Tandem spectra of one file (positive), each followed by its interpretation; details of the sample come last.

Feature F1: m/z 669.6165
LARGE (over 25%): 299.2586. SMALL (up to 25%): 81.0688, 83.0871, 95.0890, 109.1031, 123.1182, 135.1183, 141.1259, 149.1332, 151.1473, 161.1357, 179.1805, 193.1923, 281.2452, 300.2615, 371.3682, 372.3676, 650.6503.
No confident formula. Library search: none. Observed at 8.1 min.

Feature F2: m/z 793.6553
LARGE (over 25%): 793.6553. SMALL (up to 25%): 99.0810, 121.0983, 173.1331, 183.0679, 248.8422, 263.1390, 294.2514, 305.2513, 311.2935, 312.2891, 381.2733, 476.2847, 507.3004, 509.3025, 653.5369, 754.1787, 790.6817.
No confident formula. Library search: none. Observed at 7.4 min.

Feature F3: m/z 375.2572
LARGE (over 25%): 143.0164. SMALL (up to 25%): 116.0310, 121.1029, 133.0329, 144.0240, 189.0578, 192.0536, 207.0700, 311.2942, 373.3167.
Tentatively ethyl 3-(3-dodecoxy-3-oxopropyl)sulfanylpropanoate, CCCCCCCCCCCCOC(=O)CCSCCC(=O)OCC or a related isomer (C20H38O4S, [M+H]+). Observed at 6.8 min.
Peak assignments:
  143.0164: C6H7O2S+
  189.0578: C8H13O3S+ loss of C12H26O
  311.2942: C20H39O2+ loss of O2S
Possible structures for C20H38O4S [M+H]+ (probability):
  ethyl 3-(3-dodecoxy-3-oxopropyl)sulfanylpropanoate, CCCCCCCCCCCCOC(=O)CCSCCC(=O)OCC 0.64
  none of these 0.36

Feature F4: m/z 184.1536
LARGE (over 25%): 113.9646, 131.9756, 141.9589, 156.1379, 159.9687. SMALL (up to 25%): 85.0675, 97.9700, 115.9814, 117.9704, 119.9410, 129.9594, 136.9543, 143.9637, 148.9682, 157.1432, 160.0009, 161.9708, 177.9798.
Likely inorganic or metal-containing ion. Observed at 1.4 min.

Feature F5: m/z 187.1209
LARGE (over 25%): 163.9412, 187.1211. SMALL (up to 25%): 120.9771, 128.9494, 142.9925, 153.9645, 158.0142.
Ion formula probably C10H16N2Na+. This ion alone may not settle the call. Observed at 3.0 min.

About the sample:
Mass spectrometer: maXis
Study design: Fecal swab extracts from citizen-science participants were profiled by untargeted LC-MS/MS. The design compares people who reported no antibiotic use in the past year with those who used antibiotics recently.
Method: RP C18 LC-MS/MS positive, maXis qTOF
Run type: blank
Data set: AMG 500 antibiotics 09222016
